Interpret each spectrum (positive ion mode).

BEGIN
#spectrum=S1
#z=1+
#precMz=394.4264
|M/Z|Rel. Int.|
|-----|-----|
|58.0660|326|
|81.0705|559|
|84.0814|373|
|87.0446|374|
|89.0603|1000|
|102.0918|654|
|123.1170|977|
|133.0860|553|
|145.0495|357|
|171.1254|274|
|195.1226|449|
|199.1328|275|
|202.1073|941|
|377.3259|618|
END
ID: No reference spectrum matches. Formula: undetermined. By mass alone: 171.1254 C7H15N4O+, 102.0918 C5H12NO+, 89.0603 C4H9O2+, 87.0446 C4H7O2+, 84.0814 C5H10N+, 81.0705 C6H9+. Energy setting: 25.

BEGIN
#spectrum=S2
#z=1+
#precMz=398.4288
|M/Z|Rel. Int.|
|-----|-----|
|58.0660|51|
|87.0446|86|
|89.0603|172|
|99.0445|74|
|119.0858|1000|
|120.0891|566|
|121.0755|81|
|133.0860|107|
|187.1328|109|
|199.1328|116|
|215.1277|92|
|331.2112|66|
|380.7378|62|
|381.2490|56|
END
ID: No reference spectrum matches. Formula: undetermined. By mass alone: 99.0445 C5H7O2+, 89.0603 C4H9O2+, 87.0446 C4H7O2+, 58.0660 C3H8N+. Energy setting: 25.

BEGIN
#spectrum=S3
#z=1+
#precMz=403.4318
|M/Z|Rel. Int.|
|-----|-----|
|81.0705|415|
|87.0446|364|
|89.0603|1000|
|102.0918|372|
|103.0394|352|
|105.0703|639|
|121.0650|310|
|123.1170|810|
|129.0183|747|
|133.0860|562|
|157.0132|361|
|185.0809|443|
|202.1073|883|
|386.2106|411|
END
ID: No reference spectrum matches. Formula: undetermined. By mass alone: 105.0703 C8H9+, 103.0394 C4H7O3+, 102.0918 C5H12NO+, 89.0603 C4H9O2+, 87.0446 C4H7O2+, 81.0705 C6H9+. Energy setting: 25.

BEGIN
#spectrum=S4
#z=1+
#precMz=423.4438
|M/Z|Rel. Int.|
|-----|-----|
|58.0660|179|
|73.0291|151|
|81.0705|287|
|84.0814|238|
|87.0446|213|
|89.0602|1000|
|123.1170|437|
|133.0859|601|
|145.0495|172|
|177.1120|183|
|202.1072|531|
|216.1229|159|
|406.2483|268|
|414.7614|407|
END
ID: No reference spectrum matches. Formula: undetermined. By mass alone: 89.0602 C4H9O2+, 87.0446 C4H7O2+, 84.0814 C5H10N+, 81.0705 C6H9+, 73.0291 C3H5O2+, 58.0660 C3H8N+. Energy setting: 25.

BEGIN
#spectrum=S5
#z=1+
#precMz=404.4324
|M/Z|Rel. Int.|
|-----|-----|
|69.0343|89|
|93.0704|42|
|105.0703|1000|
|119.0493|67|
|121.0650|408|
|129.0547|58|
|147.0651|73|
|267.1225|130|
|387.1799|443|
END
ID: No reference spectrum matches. Formula: undetermined. By mass alone: 105.0703 C8H9+, 69.0343 C4H5O+. Energy setting: 25.

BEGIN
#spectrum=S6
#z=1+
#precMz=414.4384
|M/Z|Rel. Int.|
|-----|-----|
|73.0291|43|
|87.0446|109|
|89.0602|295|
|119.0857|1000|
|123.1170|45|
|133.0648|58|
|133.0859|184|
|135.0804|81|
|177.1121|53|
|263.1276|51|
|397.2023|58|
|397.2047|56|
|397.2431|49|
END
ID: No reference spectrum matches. Formula: undetermined. By mass alone: 89.0602 C4H9O2+, 87.0446 C4H7O2+. Energy setting: 25.

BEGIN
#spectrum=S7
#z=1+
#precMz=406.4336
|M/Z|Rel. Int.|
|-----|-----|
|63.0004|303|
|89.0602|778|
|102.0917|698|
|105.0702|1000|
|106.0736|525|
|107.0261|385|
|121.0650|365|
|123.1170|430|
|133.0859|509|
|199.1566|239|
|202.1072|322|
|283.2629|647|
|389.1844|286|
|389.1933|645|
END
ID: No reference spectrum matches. Formula: undetermined. By mass alone: 105.0702 C8H9+, 102.0917 C5H12NO+, 89.0602 C4H9O2+. Energy setting: 25.

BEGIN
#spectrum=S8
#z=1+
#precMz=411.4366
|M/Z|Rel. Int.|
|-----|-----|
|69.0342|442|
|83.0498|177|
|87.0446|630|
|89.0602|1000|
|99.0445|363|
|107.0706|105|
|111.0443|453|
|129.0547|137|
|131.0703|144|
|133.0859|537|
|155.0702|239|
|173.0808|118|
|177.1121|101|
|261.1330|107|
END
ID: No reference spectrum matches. Formula: undetermined. By mass alone: 107.0706 C4H11O3+, 99.0445 C5H7O2+, 89.0602 C4H9O2+, 87.0446 C4H7O2+, 83.0498 C5H7O+, 69.0342 C4H5O+. Energy setting: 25.

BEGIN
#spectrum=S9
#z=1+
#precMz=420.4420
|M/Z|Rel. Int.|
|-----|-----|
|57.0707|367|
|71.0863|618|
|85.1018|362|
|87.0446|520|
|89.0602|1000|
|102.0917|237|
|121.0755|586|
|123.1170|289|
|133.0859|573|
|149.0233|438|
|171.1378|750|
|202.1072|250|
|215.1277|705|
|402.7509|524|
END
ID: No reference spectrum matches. Formula: undetermined. By mass alone: 102.0917 C5H12NO+, 89.0602 C4H9O2+, 87.0446 C4H7O2+, 85.1018 C6H13+, 71.0863 C5H11+, 57.0707 C4H9+. Energy setting: 25.

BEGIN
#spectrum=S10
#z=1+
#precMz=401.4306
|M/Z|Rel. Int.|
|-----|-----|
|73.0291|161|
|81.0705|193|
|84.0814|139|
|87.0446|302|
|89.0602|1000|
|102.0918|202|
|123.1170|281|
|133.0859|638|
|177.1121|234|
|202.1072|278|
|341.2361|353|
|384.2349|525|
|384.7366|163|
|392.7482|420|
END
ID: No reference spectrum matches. Formula: undetermined. By mass alone: 102.0918 C5H12NO+, 89.0602 C4H9O2+, 87.0446 C4H7O2+, 84.0814 C5H10N+, 81.0705 C6H9+, 73.0291 C3H5O2+. Energy setting: 25.

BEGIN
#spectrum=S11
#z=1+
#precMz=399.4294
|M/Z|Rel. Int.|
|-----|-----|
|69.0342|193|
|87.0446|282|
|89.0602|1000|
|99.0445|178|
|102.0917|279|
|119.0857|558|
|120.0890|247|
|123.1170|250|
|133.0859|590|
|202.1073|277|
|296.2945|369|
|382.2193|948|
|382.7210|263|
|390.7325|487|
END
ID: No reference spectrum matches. Formula: undetermined. By mass alone: 102.0917 C5H12NO+, 99.0445 C5H7O2+, 89.0602 C4H9O2+, 87.0446 C4H7O2+, 69.0342 C4H5O+. Energy setting: 25.

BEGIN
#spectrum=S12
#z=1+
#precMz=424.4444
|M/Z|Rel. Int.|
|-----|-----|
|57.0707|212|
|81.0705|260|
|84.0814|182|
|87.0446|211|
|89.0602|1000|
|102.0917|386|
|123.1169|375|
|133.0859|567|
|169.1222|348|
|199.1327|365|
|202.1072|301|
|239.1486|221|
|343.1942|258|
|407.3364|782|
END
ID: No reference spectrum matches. Formula: undetermined. By mass alone: 102.0917 C5H12NO+, 89.0602 C4H9O2+, 87.0446 C4H7O2+, 84.0814 C5H10N+, 81.0705 C6H9+, 57.0707 C4H9+. Energy setting: 25.

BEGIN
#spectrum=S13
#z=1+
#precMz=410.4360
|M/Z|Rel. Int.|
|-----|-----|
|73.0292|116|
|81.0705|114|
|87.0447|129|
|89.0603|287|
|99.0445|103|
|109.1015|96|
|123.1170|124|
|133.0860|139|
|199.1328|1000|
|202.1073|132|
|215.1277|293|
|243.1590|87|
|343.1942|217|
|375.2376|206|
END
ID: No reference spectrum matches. Formula: undetermined. By mass alone: 109.1015 C8H13+, 99.0445 C5H7O2+, 89.0603 C4H9O2+, 87.0447 C4H7O2+, 81.0705 C6H9+, 73.0292 C3H5O2+. Energy setting: 25.

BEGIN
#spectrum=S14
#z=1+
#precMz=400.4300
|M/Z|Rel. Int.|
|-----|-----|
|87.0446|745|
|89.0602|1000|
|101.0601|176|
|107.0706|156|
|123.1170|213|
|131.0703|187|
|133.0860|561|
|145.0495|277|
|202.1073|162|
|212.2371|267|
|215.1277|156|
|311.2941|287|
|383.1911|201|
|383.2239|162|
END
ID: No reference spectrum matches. Formula: undetermined. By mass alone: 107.0706 C4H11O3+, 101.0601 C5H9O2+, 89.0602 C4H9O2+, 87.0446 C4H7O2+. Energy setting: 25.

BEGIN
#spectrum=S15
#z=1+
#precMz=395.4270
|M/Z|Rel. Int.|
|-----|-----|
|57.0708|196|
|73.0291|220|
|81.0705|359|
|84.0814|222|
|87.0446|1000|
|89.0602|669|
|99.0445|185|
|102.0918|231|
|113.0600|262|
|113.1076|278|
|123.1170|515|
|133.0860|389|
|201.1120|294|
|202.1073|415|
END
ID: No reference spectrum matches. Formula: undetermined. By mass alone: 102.0918 C5H12NO+, 99.0445 C5H7O2+, 89.0602 C4H9O2+, 87.0446 C4H7O2+, 84.0814 C5H10N+, 81.0705 C6H9+, 73.0291 C3H5O2+, 57.0708 C4H9+. Energy setting: 25.

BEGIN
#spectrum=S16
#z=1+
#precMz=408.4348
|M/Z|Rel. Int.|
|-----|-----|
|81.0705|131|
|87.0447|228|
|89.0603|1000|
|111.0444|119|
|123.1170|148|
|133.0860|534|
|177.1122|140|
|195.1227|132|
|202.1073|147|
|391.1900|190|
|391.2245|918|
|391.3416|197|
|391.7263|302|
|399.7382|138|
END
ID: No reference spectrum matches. Formula: undetermined. By mass alone: 111.0444 C6H7O2+, 89.0603 C4H9O2+, 87.0447 C4H7O2+, 81.0705 C6H9+. Energy setting: 25.

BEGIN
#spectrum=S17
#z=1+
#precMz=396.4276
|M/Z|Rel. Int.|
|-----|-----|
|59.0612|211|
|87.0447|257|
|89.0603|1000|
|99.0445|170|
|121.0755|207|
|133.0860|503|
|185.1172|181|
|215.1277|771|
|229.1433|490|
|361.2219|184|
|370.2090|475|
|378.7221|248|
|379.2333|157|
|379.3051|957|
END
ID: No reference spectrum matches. Formula: undetermined. By mass alone: 99.0445 C5H7O2+, 89.0603 C4H9O2+, 87.0447 C4H7O2+, 59.0612 C2H7N2+. Energy setting: 25.

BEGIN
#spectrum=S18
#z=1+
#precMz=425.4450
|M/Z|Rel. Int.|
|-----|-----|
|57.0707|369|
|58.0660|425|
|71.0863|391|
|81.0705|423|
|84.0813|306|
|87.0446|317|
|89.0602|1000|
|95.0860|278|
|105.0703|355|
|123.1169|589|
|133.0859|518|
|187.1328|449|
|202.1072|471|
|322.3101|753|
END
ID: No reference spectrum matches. Formula: undetermined. By mass alone: 105.0703 C8H9+, 95.0860 C7H11+, 89.0602 C4H9O2+, 87.0446 C4H7O2+, 84.0813 C5H10N+, 81.0705 C6H9+, 71.0863 C5H11+, 58.0660 C3H8N+, 57.0707 C4H9+. Energy setting: 25.

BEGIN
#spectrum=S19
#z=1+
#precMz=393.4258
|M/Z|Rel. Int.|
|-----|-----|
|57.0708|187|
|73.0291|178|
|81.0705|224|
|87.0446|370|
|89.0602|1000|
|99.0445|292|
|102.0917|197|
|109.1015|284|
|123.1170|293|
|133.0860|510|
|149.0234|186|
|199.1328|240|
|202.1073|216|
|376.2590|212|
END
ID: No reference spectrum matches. Formula: undetermined. By mass alone: 109.1015 C8H13+, 102.0917 C5H12NO+, 99.0445 C5H7O2+, 89.0602 C4H9O2+, 87.0446 C4H7O2+, 81.0705 C6H9+, 73.0291 C3H5O2+. Energy setting: 25.

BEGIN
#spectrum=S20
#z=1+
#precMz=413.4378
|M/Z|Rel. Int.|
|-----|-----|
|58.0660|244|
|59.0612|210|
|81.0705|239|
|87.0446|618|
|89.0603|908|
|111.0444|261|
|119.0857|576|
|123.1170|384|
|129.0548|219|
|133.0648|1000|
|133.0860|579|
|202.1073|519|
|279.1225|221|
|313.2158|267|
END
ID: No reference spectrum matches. Formula: undetermined. By mass alone: 111.0444 C6H7O2+, 89.0603 C4H9O2+, 87.0446 C4H7O2+, 81.0705 C6H9+, 59.0612 C2H7N2+, 58.0660 C3H8N+. Energy setting: 25.

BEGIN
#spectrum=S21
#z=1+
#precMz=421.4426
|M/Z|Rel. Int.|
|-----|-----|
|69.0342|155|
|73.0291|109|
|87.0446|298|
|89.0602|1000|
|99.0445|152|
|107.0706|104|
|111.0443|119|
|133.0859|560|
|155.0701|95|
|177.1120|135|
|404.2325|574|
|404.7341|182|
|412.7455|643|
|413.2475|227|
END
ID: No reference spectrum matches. Formula: undetermined. By mass alone: 107.0706 C4H11O3+, 99.0445 C5H7O2+, 89.0602 C4H9O2+, 87.0446 C4H7O2+, 73.0291 C3H5O2+, 69.0342 C4H5O+. Energy setting: 25.

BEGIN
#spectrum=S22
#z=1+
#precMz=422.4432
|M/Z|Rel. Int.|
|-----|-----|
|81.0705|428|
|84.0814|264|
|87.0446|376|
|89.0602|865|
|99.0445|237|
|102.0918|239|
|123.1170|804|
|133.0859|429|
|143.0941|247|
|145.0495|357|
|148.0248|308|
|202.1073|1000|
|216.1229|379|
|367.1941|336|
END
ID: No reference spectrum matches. Formula: undetermined. By mass alone: 143.0941 C5H11N4O+, 102.0918 C5H12NO+, 99.0445 C5H7O2+, 89.0602 C4H9O2+, 87.0446 C4H7O2+, 84.0814 C5H10N+, 81.0705 C6H9+. Energy setting: 25.

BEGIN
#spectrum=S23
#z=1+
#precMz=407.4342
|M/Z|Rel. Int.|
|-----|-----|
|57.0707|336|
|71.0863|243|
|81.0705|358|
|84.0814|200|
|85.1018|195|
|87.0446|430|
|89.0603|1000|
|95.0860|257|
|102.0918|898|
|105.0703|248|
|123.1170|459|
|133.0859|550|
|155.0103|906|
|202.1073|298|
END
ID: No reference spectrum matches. Formula: undetermined. By mass alone: 105.0703 C8H9+, 102.0918 C5H12NO+, 95.0860 C7H11+, 89.0603 C4H9O2+, 87.0446 C4H7O2+, 85.1018 C6H13+, 84.0814 C5H10N+, 81.0705 C6H9+, 71.0863 C5H11+, 57.0707 C4H9+. Energy setting: 25.

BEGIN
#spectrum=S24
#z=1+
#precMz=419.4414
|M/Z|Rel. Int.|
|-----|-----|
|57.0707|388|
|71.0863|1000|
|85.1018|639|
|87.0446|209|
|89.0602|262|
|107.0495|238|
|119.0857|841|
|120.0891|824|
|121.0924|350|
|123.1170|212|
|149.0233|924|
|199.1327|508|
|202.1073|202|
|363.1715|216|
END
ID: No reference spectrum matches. Formula: undetermined. By mass alone: 107.0495 C7H7O+, 89.0602 C4H9O2+, 87.0446 C4H7O2+, 85.1018 C6H13+, 71.0863 C5H11+, 57.0707 C4H9+. Energy setting: 25.

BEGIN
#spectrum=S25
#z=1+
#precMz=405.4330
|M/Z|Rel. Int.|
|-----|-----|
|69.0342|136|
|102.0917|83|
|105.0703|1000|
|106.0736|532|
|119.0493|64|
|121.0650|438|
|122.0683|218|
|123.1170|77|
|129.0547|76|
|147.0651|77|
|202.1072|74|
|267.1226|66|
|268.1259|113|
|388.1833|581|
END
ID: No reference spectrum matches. Formula: undetermined. By mass alone: 105.0703 C8H9+, 102.0917 C5H12NO+, 69.0342 C4H5O+. Energy setting: 25.

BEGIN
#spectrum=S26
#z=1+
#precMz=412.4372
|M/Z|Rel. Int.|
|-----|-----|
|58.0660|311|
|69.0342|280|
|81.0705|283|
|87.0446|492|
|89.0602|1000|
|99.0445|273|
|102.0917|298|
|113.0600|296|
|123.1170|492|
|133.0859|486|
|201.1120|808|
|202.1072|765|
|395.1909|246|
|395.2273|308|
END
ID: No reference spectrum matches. Formula: undetermined. By mass alone: 102.0917 C5H12NO+, 99.0445 C5H7O2+, 89.0602 C4H9O2+, 87.0446 C4H7O2+, 81.0705 C6H9+, 69.0342 C4H5O+, 58.0660 C3H8N+. Energy setting: 25.

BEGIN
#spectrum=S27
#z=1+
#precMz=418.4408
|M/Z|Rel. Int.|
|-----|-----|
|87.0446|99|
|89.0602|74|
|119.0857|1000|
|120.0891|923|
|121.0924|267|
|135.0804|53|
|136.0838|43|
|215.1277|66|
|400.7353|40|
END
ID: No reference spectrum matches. Formula: undetermined. By mass alone: 89.0602 C4H9O2+, 87.0446 C4H7O2+. Energy setting: 25.

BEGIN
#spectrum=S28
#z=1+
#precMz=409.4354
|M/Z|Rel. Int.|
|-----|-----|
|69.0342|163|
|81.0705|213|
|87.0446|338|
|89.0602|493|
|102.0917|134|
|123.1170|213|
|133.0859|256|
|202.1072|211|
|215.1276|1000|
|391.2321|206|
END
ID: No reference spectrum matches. Formula: undetermined. By mass alone: 102.0917 C5H12NO+, 89.0602 C4H9O2+, 87.0446 C4H7O2+, 81.0705 C6H9+, 69.0342 C4H5O+. Energy setting: 25.

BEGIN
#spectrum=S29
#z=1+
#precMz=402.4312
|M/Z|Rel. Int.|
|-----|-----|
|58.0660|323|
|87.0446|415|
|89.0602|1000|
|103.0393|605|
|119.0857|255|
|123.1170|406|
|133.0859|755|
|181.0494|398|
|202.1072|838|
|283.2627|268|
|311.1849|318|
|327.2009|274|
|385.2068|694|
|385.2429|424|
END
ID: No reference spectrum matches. Formula: undetermined. By mass alone: 103.0393 C4H7O3+, 89.0602 C4H9O2+, 87.0446 C4H7O2+, 58.0660 C3H8N+. Energy setting: 25.

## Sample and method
Sample origin: Mus musculus
Mass spectrometer: Thermo Q Exactive Plus Orbitrap
Study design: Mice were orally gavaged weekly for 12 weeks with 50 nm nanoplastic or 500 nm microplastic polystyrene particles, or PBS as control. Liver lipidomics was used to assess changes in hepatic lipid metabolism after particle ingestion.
This injection: treatment: vehicle (PBS); time: 12 weeks; material: liver; sample source: Liver; chromatography: None (Direct infusion)
Dataset: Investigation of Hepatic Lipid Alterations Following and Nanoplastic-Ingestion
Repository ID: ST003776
